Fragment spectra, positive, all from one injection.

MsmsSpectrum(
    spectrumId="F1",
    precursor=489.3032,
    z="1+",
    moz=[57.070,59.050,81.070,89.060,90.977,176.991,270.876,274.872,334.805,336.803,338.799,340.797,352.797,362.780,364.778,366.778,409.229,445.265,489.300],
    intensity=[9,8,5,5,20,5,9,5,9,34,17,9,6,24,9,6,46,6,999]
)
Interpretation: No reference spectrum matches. No confident formula. Small ions: 89.060 C4H9O2+, 81.070 C6H9+, 59.050 C3H7O+, 57.070 C4H9+. RT = 2661 s

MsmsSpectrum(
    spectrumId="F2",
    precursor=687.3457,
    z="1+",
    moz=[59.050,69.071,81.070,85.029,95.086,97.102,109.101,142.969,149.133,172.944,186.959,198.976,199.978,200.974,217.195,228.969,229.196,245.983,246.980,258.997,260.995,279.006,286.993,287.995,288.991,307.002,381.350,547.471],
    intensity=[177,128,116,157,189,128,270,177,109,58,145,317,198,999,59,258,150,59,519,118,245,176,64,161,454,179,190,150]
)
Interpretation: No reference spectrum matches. No confident formula. Small ions: 149.133 C11H17+, 109.101 C8H13+, 97.102 C7H13+, 95.086 C7H11+, 85.029 C4H5O2+, 81.070 C6H9+, 69.071 C5H9+, 59.050 C3H7O+. RT = 2661 s

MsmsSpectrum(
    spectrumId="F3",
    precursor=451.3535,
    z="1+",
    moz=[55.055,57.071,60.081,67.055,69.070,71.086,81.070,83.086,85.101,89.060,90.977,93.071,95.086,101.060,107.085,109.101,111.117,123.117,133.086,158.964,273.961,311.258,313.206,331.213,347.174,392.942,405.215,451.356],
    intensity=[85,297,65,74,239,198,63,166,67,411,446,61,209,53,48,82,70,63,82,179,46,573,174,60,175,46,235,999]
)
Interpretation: Ion formula probably C26H47N2O4+. This spectrum alone may not be enough to confirm it. RT = 2662 s.
Annotated peaks: 55.055 = C4H7+; 57.071 = C4H9+; 60.081 = C3H10N+; 67.055 = C5H7+; 69.070 = C5H9+; 71.086 = C5H11+; 81.070 = C6H9+; 83.086 = C6H11+; 85.101 = C6H13+; 93.071 = C7H9+; 95.086 = C7H11+; 101.060 = C5H9O2+; 107.085 = C8H11+; 109.101 = C8H13+; 111.117 = C8H15+; 123.117 = C9H15+; 311.258 = C19H35O3+ loss of C7H12N2O; 451.356 = C26H47N2O4+ (precursor)

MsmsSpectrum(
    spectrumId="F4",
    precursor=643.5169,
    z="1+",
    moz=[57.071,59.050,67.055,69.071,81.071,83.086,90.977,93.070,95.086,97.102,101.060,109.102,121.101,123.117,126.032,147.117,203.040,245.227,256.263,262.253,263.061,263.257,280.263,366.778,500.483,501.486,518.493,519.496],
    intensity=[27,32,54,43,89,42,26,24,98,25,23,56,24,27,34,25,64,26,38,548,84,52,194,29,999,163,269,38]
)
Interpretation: Tentatively CCCCCCCCCC=CCCC=CC(O)C(COP(=O)(O)CCN)NC(=O)CCCCCCCCCCCCCCC or a related isomer (C36H71N2O5P, [M+H]+). Class: Sphingolipids. RT = 2663 s.
Possible structures for C36H71N2O5P [M+H]+ (probability): CCCCCCCCCC=CCCC=CC(O)C(COP(=O)(O)CCN)NC(=O)CCCCCCCCCCCCCCC: 0.38; something else: 0.62
Annotated peaks: 67.055 = C5H7+; 69.071 = C5H9+; 81.071 = C6H9+; 83.086 = C6H11+; 95.086 = C7H11+; 109.102 = C8H13+; 262.253 = C18H32N+; 500.483 = C34H62NO+ loss of C2H10NO4P; 518.493 = C34H64NO2+ loss of C2H8NO3P

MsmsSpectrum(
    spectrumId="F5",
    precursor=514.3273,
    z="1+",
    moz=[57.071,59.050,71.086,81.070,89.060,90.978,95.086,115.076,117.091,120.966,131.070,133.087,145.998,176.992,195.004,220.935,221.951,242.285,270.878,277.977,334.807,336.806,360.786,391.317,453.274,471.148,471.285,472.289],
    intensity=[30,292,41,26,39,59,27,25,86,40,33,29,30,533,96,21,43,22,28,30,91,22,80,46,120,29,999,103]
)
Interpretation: A weak lead: LPE O-20:2, C25H50NO6P, [M+Na]+. RT = 2665 s.
Annotated peaks: 59.050 = C3H7O+; 71.086 = C5H11+; 117.091 = C6H13O2+; 176.992 = C3H7NaO5P+; 195.004 = C3H9NaO6P+; 453.274 = C23H43NaO5P+ loss of C2H7NO; 471.285 = C23H45NaO6P+ loss of C2H5N

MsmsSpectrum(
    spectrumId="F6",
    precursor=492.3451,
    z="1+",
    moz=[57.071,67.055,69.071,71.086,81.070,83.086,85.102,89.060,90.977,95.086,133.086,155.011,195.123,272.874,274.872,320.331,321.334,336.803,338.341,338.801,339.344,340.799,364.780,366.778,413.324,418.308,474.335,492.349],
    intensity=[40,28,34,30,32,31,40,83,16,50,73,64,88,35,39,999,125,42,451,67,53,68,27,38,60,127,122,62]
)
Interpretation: Ion formula C25H51NO6P+; adduct and structure open. RT = 2666 s

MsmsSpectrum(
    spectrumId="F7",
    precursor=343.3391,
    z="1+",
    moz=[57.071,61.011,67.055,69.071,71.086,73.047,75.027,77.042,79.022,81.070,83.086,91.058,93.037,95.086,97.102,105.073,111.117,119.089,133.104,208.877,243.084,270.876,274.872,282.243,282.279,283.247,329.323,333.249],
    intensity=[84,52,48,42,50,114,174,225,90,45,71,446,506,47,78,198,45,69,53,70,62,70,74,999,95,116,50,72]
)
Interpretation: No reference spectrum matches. No confident formula. Small ions: 97.102 C7H13+, 83.086 C6H11+, 57.071 C4H9+. RT = 2666 s

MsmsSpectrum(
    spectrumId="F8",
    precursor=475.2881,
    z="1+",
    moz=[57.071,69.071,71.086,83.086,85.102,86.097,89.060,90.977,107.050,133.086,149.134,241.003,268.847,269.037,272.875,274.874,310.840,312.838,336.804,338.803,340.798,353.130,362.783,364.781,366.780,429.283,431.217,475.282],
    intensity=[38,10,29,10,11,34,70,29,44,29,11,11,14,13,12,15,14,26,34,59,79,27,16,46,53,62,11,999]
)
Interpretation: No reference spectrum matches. No confident formula. Neutral losses: CH2O2 to 429.283. Small ions: 149.134 C11H17+, 133.086 C6H13O3+, 107.050 C7H7O+, 89.060 C4H9O2+, 86.097 C5H12N+, 85.102 C6H13+, 83.086 C6H11+, 71.086 C5H11+, 69.071 C5H9+. Commonly read as 133.086 (polyethylene glycol unit), 89.060 (polyethylene glycol unit), 86.097 (leucine or isoleucine immonium), though other structures fit. RT = 2666 s

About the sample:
Sample origin: Bathymodiolus puteoserpentis
Instrument: Q Exactive
Preparation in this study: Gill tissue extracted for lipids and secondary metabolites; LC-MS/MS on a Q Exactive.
Material: gill tissue
Dataset: Bathymodiolus comp
